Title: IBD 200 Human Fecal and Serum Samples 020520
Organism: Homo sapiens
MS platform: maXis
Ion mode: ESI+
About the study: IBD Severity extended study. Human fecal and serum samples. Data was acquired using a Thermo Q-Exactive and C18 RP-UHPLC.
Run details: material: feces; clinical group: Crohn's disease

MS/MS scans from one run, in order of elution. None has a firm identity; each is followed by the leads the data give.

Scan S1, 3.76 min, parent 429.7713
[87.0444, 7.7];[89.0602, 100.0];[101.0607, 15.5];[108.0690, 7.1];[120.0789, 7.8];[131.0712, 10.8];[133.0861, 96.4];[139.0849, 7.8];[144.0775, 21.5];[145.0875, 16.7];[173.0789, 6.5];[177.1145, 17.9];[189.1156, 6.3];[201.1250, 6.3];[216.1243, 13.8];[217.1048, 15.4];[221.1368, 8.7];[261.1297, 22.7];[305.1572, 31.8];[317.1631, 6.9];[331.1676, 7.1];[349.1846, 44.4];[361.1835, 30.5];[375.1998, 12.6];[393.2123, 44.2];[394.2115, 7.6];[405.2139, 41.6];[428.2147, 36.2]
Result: Fragments with one fitting formula: 131.0712 C6H11O3+, 101.0607 C5H9O2+, 89.0602 C4H9O2+, 87.0444 C4H7O2+. Commonly read as 89.0602 (polyethylene glycol unit), though other structures fit. No confident formula. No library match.

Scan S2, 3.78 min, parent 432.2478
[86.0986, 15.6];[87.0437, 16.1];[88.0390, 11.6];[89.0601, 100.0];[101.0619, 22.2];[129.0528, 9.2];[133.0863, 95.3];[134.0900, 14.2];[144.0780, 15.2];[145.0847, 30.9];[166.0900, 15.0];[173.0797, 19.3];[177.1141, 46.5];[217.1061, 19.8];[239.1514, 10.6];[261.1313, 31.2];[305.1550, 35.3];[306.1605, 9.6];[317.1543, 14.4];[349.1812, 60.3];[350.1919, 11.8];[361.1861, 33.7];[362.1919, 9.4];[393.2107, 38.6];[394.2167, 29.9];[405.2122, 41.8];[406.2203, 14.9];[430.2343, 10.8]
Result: Fragments with one fitting formula: 89.0601 C4H9O2+, 88.0390 C3H6NO2+, 87.0437 C4H7O2+. Commonly read as 89.0601 (polyethylene glycol unit), though other structures fit. No confident formula. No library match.

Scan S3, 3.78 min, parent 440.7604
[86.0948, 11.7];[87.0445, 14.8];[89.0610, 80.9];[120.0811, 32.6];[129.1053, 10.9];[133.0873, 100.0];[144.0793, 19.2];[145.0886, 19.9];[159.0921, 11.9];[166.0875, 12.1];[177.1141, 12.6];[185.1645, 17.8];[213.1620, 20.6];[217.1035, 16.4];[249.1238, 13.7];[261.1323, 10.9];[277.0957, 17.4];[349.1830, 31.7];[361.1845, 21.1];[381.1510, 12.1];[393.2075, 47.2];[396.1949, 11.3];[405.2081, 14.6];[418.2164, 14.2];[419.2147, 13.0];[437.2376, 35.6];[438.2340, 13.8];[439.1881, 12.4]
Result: Fragments with one fitting formula: 120.0811 C8H10N+, 89.0610 C4H9O2+, 87.0445 C4H7O2+. Commonly read as 120.0811 (phenylalanine immonium), 89.0610 (polyethylene glycol unit), though other structures fit. No confident formula. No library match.

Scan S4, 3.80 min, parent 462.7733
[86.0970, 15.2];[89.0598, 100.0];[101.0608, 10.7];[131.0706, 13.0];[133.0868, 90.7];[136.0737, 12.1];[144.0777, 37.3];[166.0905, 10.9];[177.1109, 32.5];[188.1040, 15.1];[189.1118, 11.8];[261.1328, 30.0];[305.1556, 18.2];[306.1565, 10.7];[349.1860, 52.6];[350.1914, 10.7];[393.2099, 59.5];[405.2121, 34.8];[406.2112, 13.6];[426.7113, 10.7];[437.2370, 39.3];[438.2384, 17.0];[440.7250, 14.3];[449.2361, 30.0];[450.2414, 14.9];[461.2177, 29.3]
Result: Fragments with one fitting formula: 133.0868 C6H13O3+, 101.0608 C5H9O2+, 89.0598 C4H9O2+, 86.0970 C5H12N+. Commonly read as 133.0868 (polyethylene glycol unit), 89.0598 (polyethylene glycol unit), 86.0970 (leucine or isoleucine immonium), though other structures fit. No confident formula. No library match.

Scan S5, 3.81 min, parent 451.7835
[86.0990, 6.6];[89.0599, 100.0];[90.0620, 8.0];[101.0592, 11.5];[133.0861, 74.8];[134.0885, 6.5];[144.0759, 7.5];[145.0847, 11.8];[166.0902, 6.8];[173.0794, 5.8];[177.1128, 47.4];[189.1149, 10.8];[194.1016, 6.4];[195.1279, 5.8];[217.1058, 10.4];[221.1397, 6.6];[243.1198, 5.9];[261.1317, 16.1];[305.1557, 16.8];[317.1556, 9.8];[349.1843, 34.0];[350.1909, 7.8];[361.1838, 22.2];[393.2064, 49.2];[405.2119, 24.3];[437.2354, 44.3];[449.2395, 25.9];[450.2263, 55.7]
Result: Fragments with one fitting formula: 144.0759 C5H10N3O2+, 89.0599 C4H9O2+. Commonly read as 89.0599 (polyethylene glycol unit), though other structures fit. No confident formula. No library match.

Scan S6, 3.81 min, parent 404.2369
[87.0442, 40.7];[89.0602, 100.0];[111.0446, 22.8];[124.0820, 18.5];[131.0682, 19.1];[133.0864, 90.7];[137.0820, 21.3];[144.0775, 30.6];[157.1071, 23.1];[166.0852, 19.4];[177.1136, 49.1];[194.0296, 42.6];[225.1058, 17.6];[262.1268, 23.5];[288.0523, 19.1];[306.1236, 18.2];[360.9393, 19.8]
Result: Fragments with one fitting formula: 89.0602 C4H9O2+, 87.0442 C4H7O2+. Commonly read as 89.0602 (polyethylene glycol unit), though other structures fit. No confident formula. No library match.

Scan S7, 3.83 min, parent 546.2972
[89.0593, 2.8];[95.0493, 1.3] = C6H7O+;[113.0616, 1.5];[120.0799, 2.0] = C8H10N+;[133.0881, 4.9];[134.0897, 2.3];[151.0958, 1.3];[187.1095, 10.1] = C8H15N2O3+;[213.1586, 2.5];[239.1511, 1.2];[243.1200, 1.9] = C7H19N2O7+;[245.1199, 2.1] = C18H15N+•;[247.1454, 1.6] = C14H19N2O2+;[261.1318, 1.2];[334.1783, 5.2] = C17H24N3O4+;[349.1837, 1.4];[360.2325, 1.3] = C25H30NO+ (C2H10N4O6 lost);[404.1952, 1.3];[487.2634, 1.3];[502.1395, 1.5];[502.2771, 1.2] = C26H38N4O6+•;[521.2722, 1.4];[525.2337, 1.2];[543.2818, 10.0];[543.7826, 6.8];[544.2892, 3.1];[544.3388, 1.3];[546.2918, 100.0] = C27H40N5O7+ precursor
Result: Ion formula probably C27H40N5O7+. The call may need more than this one scan.

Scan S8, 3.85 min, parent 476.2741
[86.0961, 9.4] = C5H12N+;[89.0601, 100.0] = C4H9O2+;[90.0628, 9.5];[101.0605, 10.9] = C5H9O2+;[120.0815, 9.9] = C8H10N+;[131.0706, 7.5] = C6H11O3+;[133.0863, 90.2] = C6H13O3+;[134.0891, 10.7];[144.0783, 9.0];[145.0879, 22.0] = C10H11N+•;[166.0919, 16.1];[172.0926, 9.6];[177.1103, 33.1];[188.1018, 8.3];[217.1071, 11.6] = C10H17O5+;[221.1386, 11.0];[294.1724, 21.9] = C16H24NO4+ (C4H14N4O4 lost);[305.1568, 40.1];[349.1844, 45.2] = C16H29O8+ (C4H9N5 lost);[350.1864, 10.8];[362.1875, 7.6];[393.2131, 55.9] = C19H29N4O5+ (CH9NO3 lost);[394.2058, 7.1];[405.2090, 20.4] = C17H31N3O8+•;[406.2134, 9.0];[437.2346, 41.7];[449.2338, 31.3];[473.2361, 8.4]
Result: Ion formula probably C20H38N5O8+. The call may need more than this one scan.

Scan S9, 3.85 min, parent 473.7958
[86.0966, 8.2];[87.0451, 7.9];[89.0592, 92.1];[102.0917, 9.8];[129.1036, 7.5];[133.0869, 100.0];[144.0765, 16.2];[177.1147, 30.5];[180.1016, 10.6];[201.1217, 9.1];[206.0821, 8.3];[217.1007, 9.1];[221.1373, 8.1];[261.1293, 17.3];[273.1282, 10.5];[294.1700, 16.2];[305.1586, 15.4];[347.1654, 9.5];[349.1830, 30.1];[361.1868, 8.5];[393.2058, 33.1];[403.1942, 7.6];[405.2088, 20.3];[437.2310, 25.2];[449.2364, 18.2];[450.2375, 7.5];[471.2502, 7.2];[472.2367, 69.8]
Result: Fragments with one fitting formula: 144.0765 C5H10N3O2+, 133.0869 C6H13O3+, 129.1036 C6H13N2O+, 89.0592 C4H9O2+, 87.0451 C4H7O2+, 86.0966 C5H12N+. Commonly read as 133.0869 (polyethylene glycol unit), 89.0592 (polyethylene glycol unit), though other structures fit. No confident formula. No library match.

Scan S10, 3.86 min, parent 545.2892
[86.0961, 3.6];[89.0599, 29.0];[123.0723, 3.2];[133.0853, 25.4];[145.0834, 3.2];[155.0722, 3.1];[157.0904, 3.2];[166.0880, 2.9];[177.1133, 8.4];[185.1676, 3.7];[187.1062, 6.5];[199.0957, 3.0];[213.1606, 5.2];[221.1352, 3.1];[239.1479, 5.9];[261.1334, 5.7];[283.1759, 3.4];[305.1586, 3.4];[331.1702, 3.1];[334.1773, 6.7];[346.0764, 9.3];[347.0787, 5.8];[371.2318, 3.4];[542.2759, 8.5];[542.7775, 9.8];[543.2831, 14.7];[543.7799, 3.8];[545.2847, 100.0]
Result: Fragments with one fitting formula: 166.0880 C9H12NO2+, 89.0599 C4H9O2+, 86.0961 C5H12N+. Commonly read as 89.0599 (polyethylene glycol unit), though other structures fit. No confident formula. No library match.

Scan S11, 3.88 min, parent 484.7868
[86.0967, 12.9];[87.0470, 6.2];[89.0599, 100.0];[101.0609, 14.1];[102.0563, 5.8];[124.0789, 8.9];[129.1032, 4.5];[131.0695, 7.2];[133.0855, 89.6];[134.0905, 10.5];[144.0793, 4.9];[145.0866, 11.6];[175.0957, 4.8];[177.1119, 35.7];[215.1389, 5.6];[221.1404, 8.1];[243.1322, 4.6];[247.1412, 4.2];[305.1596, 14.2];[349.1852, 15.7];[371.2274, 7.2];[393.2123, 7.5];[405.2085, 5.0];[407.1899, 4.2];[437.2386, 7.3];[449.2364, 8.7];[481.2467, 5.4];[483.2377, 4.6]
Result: Fragments with one fitting formula: 102.0563 C4H8NO2+, 101.0609 C5H9O2+, 89.0599 C4H9O2+, 86.0967 C5H12N+. Commonly read as 89.0599 (polyethylene glycol unit), though other structures fit. No confident formula. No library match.

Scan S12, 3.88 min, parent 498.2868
[87.0443, 11.1] = C4H7O2+;[89.0600, 94.0] = C4H9O2+;[101.0599, 16.4] = C5H9O2+;[133.0863, 100.0] = C6H13O3+;[134.0912, 8.6];[136.0766, 8.0] = C8H10NO+;[144.0778, 9.7];[145.0866, 20.9] = C7H13O3+;[177.1123, 41.3] = C8H17O4+;[180.1026, 22.4] = C10H14NO2+;[221.1398, 13.0] = C10H21O5+;[243.1149, 6.0] = C12H20O3P+;[261.1278, 14.2] = C19H17O+;[303.1700, 16.5];[305.1564, 27.0];[349.1837, 28.0] = C19H28NO3P+•;[350.1864, 6.4];[361.1807, 11.2];[393.2099, 39.2];[394.2111, 9.9];[405.2097, 18.1];[406.2220, 6.8] = C15H37NO9P+ (C7H8 lost);[437.2388, 31.7];[449.2372, 24.6];[450.2561, 8.4];[481.2650, 32.0];[493.2601, 32.9];[494.2622, 7.1]
Result: Ion formula probably C22H45NO9P+. The call may need more than this one scan.

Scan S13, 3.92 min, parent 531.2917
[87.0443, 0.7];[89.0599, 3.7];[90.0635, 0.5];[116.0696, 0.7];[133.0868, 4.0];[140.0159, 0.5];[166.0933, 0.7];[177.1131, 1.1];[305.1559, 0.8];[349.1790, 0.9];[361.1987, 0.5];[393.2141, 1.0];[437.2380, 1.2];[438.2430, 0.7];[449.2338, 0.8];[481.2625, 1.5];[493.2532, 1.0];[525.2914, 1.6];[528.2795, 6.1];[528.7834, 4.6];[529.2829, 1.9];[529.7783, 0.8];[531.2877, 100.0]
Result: Fragments with one fitting formula: 133.0868 C6H13O3+, 89.0599 C4H9O2+, 87.0443 C4H7O2+. Commonly read as 133.0868 (polyethylene glycol unit), 89.0599 (polyethylene glycol unit), though other structures fit. No confident formula. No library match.

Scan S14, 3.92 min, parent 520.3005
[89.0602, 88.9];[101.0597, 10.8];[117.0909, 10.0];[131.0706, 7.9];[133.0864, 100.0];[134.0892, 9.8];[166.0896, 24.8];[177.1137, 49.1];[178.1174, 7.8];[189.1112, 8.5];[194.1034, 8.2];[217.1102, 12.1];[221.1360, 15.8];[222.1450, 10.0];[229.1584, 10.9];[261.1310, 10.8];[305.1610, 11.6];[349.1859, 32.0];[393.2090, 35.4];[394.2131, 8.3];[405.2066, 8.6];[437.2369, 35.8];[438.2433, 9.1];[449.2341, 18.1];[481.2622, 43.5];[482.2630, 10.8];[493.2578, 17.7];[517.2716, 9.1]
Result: Fragments with one fitting formula: 89.0602 C4H9O2+. Commonly read as 89.0602 (polyethylene glycol unit), though other structures fit. No confident formula. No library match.

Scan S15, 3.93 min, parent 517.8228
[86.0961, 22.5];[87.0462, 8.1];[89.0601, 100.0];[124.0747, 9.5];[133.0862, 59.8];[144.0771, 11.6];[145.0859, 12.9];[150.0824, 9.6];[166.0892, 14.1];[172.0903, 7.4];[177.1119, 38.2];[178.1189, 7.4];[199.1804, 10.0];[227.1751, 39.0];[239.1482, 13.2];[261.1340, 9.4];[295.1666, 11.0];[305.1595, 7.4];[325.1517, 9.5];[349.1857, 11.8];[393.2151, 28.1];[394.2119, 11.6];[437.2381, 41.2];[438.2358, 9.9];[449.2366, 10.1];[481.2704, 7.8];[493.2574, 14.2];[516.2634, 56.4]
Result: Fragments with one fitting formula: 89.0601 C4H9O2+, 86.0961 C5H12N+. Commonly read as 89.0601 (polyethylene glycol unit), 86.0961 (leucine or isoleucine immonium), though other structures fit. No confident formula. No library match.

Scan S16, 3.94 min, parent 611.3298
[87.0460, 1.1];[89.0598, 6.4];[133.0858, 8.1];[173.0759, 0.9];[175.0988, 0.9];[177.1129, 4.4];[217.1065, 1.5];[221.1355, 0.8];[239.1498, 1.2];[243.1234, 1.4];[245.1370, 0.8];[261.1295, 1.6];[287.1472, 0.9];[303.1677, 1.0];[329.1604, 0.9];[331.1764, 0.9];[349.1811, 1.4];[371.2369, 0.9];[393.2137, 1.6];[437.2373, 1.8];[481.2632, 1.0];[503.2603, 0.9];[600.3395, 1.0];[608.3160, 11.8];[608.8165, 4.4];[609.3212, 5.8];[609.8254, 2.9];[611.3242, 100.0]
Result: Fragments with one fitting formula: 89.0598 C4H9O2+. Commonly read as 89.0598 (polyethylene glycol unit), though other structures fit. No confident formula. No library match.

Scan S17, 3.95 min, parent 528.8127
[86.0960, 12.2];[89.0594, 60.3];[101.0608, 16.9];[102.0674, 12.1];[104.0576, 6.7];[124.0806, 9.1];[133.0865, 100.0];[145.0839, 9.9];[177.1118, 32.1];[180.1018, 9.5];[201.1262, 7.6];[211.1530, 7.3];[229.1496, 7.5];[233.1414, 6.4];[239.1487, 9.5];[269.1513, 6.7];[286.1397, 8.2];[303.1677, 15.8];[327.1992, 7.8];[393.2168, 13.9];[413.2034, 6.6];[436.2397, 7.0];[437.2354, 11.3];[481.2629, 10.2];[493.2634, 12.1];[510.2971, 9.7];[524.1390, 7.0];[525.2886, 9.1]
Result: Fragments with one fitting formula: 101.0608 C5H9O2+, 89.0594 C4H9O2+, 86.0960 C5H12N+. Commonly read as 89.0594 (polyethylene glycol unit), though other structures fit. No confident formula. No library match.

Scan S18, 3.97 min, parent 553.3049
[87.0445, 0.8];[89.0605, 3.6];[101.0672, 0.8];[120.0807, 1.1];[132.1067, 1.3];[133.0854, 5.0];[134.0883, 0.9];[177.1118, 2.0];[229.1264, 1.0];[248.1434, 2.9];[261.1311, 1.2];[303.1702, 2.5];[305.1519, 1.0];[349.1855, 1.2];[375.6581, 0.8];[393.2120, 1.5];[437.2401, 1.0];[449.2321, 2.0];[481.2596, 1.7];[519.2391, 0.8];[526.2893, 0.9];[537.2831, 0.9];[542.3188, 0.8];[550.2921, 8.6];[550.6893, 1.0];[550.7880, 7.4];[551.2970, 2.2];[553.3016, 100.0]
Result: Precursor loses HCN to 526.2893. Fragments with one fitting formula: 120.0807 C8H10N+, 89.0605 C4H9O2+, 87.0445 C4H7O2+. Commonly read as 89.0605 (polyethylene glycol unit), though other structures fit. No confident formula. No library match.

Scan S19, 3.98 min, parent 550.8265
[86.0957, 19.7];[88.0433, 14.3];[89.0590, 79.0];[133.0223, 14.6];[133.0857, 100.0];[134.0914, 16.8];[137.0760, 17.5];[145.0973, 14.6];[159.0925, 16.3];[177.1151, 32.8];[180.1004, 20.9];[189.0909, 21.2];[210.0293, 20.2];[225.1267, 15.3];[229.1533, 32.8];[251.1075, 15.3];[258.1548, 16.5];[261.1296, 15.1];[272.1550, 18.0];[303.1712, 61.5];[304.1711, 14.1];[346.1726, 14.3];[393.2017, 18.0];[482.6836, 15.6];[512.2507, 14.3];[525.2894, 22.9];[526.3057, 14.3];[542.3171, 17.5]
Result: Fragments with one fitting formula: 145.0973 C6H13N2O2+, 89.0590 C4H9O2+, 86.0957 C5H12N+. Commonly read as 89.0590 (polyethylene glycol unit), 86.0957 (leucine or isoleucine immonium), though other structures fit. No confident formula. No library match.
